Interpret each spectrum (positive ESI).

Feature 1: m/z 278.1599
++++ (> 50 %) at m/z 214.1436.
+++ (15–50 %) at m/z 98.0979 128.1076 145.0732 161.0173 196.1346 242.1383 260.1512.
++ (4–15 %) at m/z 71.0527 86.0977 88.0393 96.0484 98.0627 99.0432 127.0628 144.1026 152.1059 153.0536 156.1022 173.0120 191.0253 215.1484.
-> C12H24NO6+; most likely C12H23NO6 as [M+H]+. No structure assigned. RT 29 s.

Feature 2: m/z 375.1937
++++ (> 50 %) at m/z 193.1353 [C11H17N2O+ loss of C9H10O4] 211.1462 [C11H19N2O2+ loss of C9H8O3] 375.1943 [precursor].
+++ (15–50 %) at m/z 119.0513 [C8H7O+] 123.0457 [C7H7O2+] 147.0465 [C9H7O2+] 149.0621 [C9H9O2+] 249.0678 355.1337 357.1845 [C20H25N2O4+ loss of H2O].
++ (4–15 %) at m/z 95.0500 [C6H7O+] 105.0368 165.0571 [C9H9O3+] 194.1386 212.1492 217.0725 231.0541 235.0777 309.1304 311.1437 [C18H19N2O3+ loss of C2H8O2] 327.1445 337.1210.
-> Ion formula probably C20H27N2O5+. (p = 0.57). RT 179 s.

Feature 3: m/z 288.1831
++++ (> 50 %) at m/z 128.0719 [C6H10NO2+ loss of C8H16O3].
+++ (15–50 %) at m/z 82.0673 125.0607 [C7H9O2+ loss of C7H17NO3] 146.0830 [C6H12NO3+ loss of C8H14O2] 174.0781 [C7H12NO4+ loss of C7H14O] 242.1772 [C13H24NO3+ loss of CH2O2].
++ (4–15 %) at m/z 97.0655 [C6H9O+ loss of C8H17NO4] 98.0971 [C6H12N+ loss of C8H14O5] 101.0621 105.0727 111.0800 [C7H11O+ loss of C7H15NO4] 123.0835 127.0753 [C7H11O2+ loss of C7H15NO3] 129.0753 139.0763 [C8H11O2+ loss of C6H15NO3] 144.1035 [C7H14NO2+ loss of C7H12O3] 145.1033 [C11H13+ loss of C3H13NO5] 147.0827 [C10H11O+ loss of C4H15NO4] 173.0975 [C12H13O+ loss of C2H13NO4] 205.1241 [C13H17O2+ loss of CH9NO3] 209.1200 [C12H17O3+ loss of C2H9NO2] 251.1292.
-> C14H26NO5+; most likely C14H25NO5 as [M+H]+. No structure assigned. This scan alone may not settle the call. (p = 0.89). RT 208 s.

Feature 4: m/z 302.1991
++++ (> 50 %) at m/z 132.0309 [C4H6NO4+ loss of C11H22O].
+++ (15–50 %) at m/z 86.0262 112.1140 [C7H14N+ loss of C8H14O5] 142.0886 [C7H12NO2+ loss of C8H16O3] 256.1942 [C14H26NO3+ loss of CH2O2].
++ (4–15 %) at m/z 96.0838 99.0824 [C6H11O+] 104.0366 105.0375 133.0331 137.0975 [C9H13O+ loss of C6H15NO4] 158.1193 [C8H16NO2+ loss of C7H12O3] 160.0991 [C7H14NO3+ loss of C8H14O2] 188.0930 [C8H14NO4+ loss of C7H14O] 197.0138 205.1206 210.1881 [C13H24NO+ loss of C2H4O4] 215.0233 241.0973.
+ (≤ 4 %) at m/z 105.0720 124.0802 135.1174.
-> Ion formula probably C15H28NO5+. (p = 0.60). RT 232 s.

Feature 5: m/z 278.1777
++++ (> 50 %) at m/z 232.1715 [C15H22NO+ loss of CH2O2].
+++ (15–50 %) at m/z 119.0745 120.0819 [C8H10N+ phenylalanine immonium] 130.0670 [C9H8N+ loss of C7H16O3] 136.0777 [C8H10NO+ tyrosine immonium] 211.0772 214.1617 [C15H20N+ loss of CH2O2 + H2O].
++ (4–15 %) at m/z 105.0365 105.0726 107.0509 [C7H7O+ hydroxybenzyl] 118.0666 [C8H8N+ loss of C8H16O3] 129.0725 144.0832 [C10H10N+ loss of C6H14O3] 160.1160 165.0559 [C9H9O3+ from *C(Cc1ccc(O)cc1)C(=O)O] 177.1174 215.0218 215.1655 233.1744 237.0905 260.2003 276.1990.
-> [M+H]+ of C16H23NO3, probably CCC=CCCCNC(Cc1ccc(O)cc1)C(=O)O. (p = 0.77). RT 234 s.
Chance of each structure for C16H23NO3 [M+H]+: CCC=CCCCNC(Cc1ccc(O)cc1)C(=O)O: 0.77; not listed: 0.23

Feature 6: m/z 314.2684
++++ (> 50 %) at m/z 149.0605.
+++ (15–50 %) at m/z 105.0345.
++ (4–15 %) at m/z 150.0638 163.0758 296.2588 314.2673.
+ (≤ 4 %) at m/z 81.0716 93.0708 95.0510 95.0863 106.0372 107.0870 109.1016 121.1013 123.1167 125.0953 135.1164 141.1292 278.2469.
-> The ion is C18H36NO3+. RT 305 s.

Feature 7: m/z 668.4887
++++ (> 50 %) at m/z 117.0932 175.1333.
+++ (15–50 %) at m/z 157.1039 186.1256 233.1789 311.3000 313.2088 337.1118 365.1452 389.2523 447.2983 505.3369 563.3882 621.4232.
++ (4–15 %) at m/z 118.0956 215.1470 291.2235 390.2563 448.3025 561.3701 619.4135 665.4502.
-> Low-mass fragments fit 117.0932 C6H13O2+. No confident formula. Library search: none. RT 527 s.

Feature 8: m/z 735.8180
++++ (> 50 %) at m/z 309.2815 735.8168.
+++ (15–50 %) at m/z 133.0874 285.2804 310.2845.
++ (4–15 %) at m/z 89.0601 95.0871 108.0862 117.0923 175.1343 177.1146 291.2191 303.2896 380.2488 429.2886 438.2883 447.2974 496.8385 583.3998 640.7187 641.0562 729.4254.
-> Low-mass fragments fit 95.0871 C7H11+, 89.0601 C4H9O2+. No confident formula. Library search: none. RT 600 s.

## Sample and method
Sample origin: Homo sapiens
Instrument: maXis
Preparation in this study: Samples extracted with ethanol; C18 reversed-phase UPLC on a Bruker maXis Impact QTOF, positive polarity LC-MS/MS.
This injection: material: feces; method: C18 RP-UPLC maXis Impact positive mode; clinical group: healthy late preterm infant
Keywords: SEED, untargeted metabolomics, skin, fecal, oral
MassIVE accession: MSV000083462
